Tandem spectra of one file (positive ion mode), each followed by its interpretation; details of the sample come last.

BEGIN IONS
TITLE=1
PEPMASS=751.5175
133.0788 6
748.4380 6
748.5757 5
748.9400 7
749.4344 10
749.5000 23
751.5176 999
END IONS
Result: Ion formula C37H76NaO13+; adduct and structure open. This ion alone may not settle the call. RT 287 s.

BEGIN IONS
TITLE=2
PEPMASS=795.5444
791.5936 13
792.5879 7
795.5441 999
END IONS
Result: Best ion formula, uncertain: C39H80NaO14+. This ion alone may not settle the call. RT 288 s.

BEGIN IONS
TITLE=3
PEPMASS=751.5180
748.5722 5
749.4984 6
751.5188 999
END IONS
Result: Ion formula C37H76NaO13+; adduct and structure open. This ion alone may not settle the call. RT 288 s.

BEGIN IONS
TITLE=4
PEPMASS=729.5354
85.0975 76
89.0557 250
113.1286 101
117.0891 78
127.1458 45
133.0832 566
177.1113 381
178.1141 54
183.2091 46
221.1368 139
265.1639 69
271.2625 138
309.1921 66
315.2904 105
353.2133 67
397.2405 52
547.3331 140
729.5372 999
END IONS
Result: Ion formula C37H77O13+; adduct and structure open. Likely class: Organooxygen compounds. Estimated probability 0.96. RT 290 s.
Peaks:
729.5372 precursor
547.3331 C24H51O13+
397.2405 C18H37O9+
315.2904 C19H39O3+
309.1921 C14H29O7+
271.2625 C17H35O2+
265.1639 C12H25O6+
221.1368 C10H21O5+
183.2091 C13H27+
177.1113 C8H17O4+
127.1458 C9H19+
117.0891 C6H13O2+

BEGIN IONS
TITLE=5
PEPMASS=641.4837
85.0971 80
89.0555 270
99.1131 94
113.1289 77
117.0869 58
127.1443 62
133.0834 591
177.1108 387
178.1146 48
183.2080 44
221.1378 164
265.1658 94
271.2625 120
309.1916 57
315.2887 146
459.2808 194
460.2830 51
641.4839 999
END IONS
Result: Ion formula C33H69O11+; adduct and structure open. RT 291 s.

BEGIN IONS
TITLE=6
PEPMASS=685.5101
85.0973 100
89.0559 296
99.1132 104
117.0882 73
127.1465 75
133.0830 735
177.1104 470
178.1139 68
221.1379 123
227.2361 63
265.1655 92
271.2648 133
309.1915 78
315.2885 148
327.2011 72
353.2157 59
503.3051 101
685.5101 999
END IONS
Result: Ion formula C35H73O12+; adduct and structure open. RT 291 s.

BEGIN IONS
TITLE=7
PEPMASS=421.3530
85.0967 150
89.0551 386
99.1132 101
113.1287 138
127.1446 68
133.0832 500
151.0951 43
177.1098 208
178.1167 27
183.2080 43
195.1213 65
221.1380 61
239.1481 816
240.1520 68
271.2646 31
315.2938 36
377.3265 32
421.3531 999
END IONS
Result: Ion formula C23H49O6+; adduct and structure open. This scan alone may not settle the call. RT 293 s.

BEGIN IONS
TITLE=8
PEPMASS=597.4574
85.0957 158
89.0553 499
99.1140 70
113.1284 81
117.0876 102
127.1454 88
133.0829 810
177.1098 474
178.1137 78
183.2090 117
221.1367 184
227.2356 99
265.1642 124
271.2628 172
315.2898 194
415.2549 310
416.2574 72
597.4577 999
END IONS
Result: Likely formula C31H64O10 ([M+H]+, ion C31H65O10+). RT 294 s.

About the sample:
Sample origin: Homo sapiens
Acquired on: maXis
Study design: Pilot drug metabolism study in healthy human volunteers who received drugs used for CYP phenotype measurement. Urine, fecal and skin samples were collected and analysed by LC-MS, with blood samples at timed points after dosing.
Sample metadata: material: skin; clinical group: healthy
Study: DrugMetabolism
